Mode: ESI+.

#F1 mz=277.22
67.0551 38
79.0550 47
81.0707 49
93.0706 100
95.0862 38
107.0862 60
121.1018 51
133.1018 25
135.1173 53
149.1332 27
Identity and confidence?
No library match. No confident formula. Low-mass fragments fit 67.0551 C5H7+. RT = 327 s

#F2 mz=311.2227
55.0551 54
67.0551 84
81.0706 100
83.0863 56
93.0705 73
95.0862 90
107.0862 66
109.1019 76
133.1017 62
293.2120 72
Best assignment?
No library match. No confident formula. Low-mass fragments fit 133.1017 C10H13+, 109.1019 C8H13+, 107.0862 C8H11+, 95.0862 C7H11+, 93.0705 C7H9+, 83.0863 C6H11+, 81.0706 C6H9+, 67.0551 C5H7+, 55.0551 C4H7+. RT = 328 s

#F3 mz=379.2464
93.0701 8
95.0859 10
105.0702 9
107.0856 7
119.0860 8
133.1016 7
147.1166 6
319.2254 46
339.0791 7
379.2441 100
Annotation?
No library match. No confident formula. Low-mass fragments fit 147.1166 C11H15+, 133.1016 C10H13+, 119.0860 C9H11+, 107.0856 C8H11+, 105.0702 C8H9+, 95.0859 C7H11+, 93.0701 C7H9+. RT = 328 s

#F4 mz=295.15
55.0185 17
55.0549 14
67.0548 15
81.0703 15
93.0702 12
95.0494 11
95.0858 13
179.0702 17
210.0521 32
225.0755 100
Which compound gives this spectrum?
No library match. No confident formula. Low-mass fragments fit 95.0858 C7H11+, 93.0702 C7H9+, 81.0703 C6H9+, 67.0548 C5H7+, 55.0549 C4H7+, 55.0185 C3H3O+. RT = 330 s

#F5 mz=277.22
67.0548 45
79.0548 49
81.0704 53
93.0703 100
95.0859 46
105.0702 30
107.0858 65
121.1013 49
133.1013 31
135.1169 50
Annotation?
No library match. No confident formula. Low-mass fragments fit 67.0548 C5H7+. RT = 331 s

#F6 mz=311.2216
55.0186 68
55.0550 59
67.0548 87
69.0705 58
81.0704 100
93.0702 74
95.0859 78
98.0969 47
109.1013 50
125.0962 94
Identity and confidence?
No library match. No confident formula. Low-mass fragments fit 109.1013 C8H13+, 98.0969 C6H12N+, 95.0859 C7H11+, 93.0702 C7H9+, 81.0704 C6H9+, 69.0705 C5H9+, 67.0548 C5H7+, 55.0550 C4H7+, 55.0186 C3H3O+. RT = 331 s

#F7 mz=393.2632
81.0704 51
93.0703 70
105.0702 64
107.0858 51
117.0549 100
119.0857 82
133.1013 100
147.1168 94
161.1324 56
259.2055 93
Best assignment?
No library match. No confident formula. Low-mass fragments fit 161.1324 C12H17+, 147.1168 C11H15+, 133.1013 C10H13+, 119.0857 C9H11+, 117.0549 C5H9O3+, 107.0858 C8H11+, 105.0702 C8H9+, 93.0703 C7H9+, 81.0704 C6H9+. RT = 331 s

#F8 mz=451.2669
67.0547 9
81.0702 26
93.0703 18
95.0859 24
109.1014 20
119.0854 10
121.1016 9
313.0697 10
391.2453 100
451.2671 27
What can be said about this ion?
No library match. No confident formula. Low-mass fragments fit 119.0854 C9H11+, 109.1014 C8H13+, 95.0859 C7H11+, 93.0703 C7H9+, 81.0702 C6H9+, 67.0547 C5H7+. RT = 332 s

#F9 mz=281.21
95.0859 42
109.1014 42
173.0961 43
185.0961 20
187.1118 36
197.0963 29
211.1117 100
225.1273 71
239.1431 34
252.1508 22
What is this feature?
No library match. No confident formula. Low-mass fragments fit 109.1014 C8H13+, 95.0859 C7H11+. RT = 333 s

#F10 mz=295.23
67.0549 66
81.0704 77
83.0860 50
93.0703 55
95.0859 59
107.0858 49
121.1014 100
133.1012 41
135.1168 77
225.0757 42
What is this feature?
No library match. No confident formula. Low-mass fragments fit 95.0859 C7H11+, 93.0703 C7H9+, 83.0860 C6H11+, 81.0704 C6H9+, 67.0549 C5H7+. RT = 333 s

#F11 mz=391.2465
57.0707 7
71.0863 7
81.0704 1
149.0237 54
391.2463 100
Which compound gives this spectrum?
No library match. No confident formula. Low-mass fragments fit 71.0863 C5H11+, 57.0707 C4H9+. RT = 335 s

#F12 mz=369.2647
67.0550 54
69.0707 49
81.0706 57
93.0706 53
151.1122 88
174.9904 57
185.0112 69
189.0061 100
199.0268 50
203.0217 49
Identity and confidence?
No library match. No confident formula. Low-mass fragments fit 93.0706 C7H9+, 81.0706 C6H9+, 69.0707 C5H9+, 67.0550 C5H7+. RT = 335 s

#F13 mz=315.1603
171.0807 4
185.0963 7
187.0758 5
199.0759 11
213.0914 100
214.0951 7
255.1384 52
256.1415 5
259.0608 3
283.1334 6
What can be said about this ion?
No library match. No confident formula. RT = 336 s

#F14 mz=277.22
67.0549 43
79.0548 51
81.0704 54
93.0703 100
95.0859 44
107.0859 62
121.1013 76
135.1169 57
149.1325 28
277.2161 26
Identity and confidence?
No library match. No confident formula. Low-mass fragments fit 67.0549 C5H7+. RT = 338 s

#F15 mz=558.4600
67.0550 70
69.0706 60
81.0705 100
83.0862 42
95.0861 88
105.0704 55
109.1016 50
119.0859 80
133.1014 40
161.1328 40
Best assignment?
Ion formula C36H61O4+; adduct and structure open. The selected precursor is its M+1 isotope peak. Confidence 0.97. RT = 340 s

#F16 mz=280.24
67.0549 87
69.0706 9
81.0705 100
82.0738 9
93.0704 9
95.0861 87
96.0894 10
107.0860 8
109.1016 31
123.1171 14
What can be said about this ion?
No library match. No confident formula. Low-mass fragments fit 123.1171 C9H15+, 109.1016 C8H13+, 107.0860 C8H11+, 95.0861 C7H11+, 93.0704 C7H9+, 81.0705 C6H9+, 69.0706 C5H9+, 67.0549 C5H7+. RT = 341 s

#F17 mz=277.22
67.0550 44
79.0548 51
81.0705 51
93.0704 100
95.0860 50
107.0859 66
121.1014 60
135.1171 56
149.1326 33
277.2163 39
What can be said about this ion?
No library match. No confident formula. Low-mass fragments fit 67.0550 C5H7+. RT = 342 s

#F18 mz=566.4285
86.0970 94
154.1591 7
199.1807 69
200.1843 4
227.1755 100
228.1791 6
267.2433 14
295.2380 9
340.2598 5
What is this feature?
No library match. No confident formula. Low-mass fragments fit 154.1591 C10H20N+, 86.0970 C5H12N+. RT = 342 s

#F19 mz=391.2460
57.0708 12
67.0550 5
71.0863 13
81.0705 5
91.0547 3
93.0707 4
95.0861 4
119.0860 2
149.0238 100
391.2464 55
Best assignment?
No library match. No confident formula. Low-mass fragments fit 71.0863 C5H11+, 57.0708 C4H9+. RT = 342 s

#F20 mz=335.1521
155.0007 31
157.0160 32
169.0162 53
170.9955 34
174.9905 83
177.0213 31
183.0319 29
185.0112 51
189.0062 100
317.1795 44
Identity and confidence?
Likely nickel adduct ion: NiC16H27N3O+. Confidence 0.84. RT = 343 s

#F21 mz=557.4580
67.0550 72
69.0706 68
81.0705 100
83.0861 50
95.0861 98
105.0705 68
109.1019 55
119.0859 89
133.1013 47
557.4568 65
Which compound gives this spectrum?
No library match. No confident formula. Low-mass fragments fit 133.1013 C10H13+, 119.0859 C9H11+, 109.1019 C8H13+, 105.0705 C8H9+, 95.0861 C7H11+, 83.0861 C6H11+, 81.0705 C6H9+, 69.0706 C5H9+, 67.0550 C5H7+. RT = 344 s

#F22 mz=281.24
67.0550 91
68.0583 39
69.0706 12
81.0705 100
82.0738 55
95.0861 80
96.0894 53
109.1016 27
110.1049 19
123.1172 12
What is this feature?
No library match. No confident formula. Low-mass fragments fit 81.0705 C6H9+, 69.0706 C5H9+, 67.0550 C5H7+. RT = 344 s

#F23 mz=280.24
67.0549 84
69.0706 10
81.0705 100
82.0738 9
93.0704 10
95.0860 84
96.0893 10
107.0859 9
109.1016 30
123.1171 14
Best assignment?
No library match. No confident formula. Low-mass fragments fit 123.1171 C9H15+, 109.1016 C8H13+, 107.0859 C8H11+, 95.0860 C7H11+, 93.0704 C7H9+, 81.0705 C6H9+, 69.0706 C5H9+, 67.0549 C5H7+. RT = 344 s

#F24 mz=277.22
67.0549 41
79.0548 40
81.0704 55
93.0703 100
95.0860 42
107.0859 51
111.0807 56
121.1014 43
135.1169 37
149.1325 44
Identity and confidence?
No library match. No confident formula. Low-mass fragments fit 67.0549 C5H7+. RT = 345 s

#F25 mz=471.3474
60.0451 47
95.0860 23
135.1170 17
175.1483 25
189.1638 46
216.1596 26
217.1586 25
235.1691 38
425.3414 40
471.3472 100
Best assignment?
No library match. No confident formula. Low-mass fragments fit 135.1170 C10H15+, 95.0860 C7H11+, 60.0451 C2H6NO+. RT = 345 s

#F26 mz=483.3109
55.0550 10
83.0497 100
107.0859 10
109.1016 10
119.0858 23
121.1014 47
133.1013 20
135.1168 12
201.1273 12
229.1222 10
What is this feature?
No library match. No confident formula. Low-mass fragments fit 135.1168 C10H15+, 133.1013 C10H13+, 119.0858 C9H11+, 109.1016 C8H13+, 107.0859 C8H11+, 83.0497 C5H7O+, 55.0550 C4H7+. RT = 347 s

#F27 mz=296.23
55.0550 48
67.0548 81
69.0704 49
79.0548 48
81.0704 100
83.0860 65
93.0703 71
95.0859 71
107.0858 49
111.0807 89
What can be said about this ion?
Ion formula C18H31O3+; adduct and structure open. The selected precursor is its M+1 isotope peak. Confidence 0.97. RT = 347 s

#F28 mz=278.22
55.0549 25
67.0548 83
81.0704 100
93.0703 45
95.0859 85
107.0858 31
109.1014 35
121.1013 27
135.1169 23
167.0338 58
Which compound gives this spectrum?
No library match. No confident formula. Low-mass fragments fit 109.1014 C8H13+, 95.0859 C7H11+, 81.0704 C6H9+, 67.0548 C5H7+, 55.0549 C4H7+. RT = 347 s

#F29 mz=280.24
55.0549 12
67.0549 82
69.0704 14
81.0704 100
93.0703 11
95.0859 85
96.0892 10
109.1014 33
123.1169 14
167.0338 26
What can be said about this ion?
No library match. No confident formula. Low-mass fragments fit 123.1169 C9H15+, 109.1014 C8H13+, 95.0859 C7H11+, 93.0703 C7H9+, 81.0704 C6H9+, 69.0704 C5H9+, 67.0549 C5H7+, 55.0549 C4H7+. RT = 348 s

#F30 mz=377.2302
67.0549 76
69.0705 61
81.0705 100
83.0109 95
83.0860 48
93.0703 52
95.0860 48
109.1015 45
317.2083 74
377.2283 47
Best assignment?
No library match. No confident formula. Low-mass fragments fit 109.1015 C8H13+, 95.0860 C7H11+, 93.0703 C7H9+, 83.0860 C6H11+, 81.0705 C6H9+, 69.0705 C5H9+, 67.0549 C5H7+. RT = 349 s

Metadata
Organism: Euphorbiaceae
Instrument: Q-Exactive Plus
Preparation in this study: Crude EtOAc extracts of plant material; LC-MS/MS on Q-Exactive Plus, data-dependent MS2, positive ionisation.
Extract: ethyl acetate
Setting: New Caledonia
Method: Q-Exactive Plus, ddMS2, positive mode
Material: plant crude extract
Dataset: New Caledonian Euphorbiaceae part2
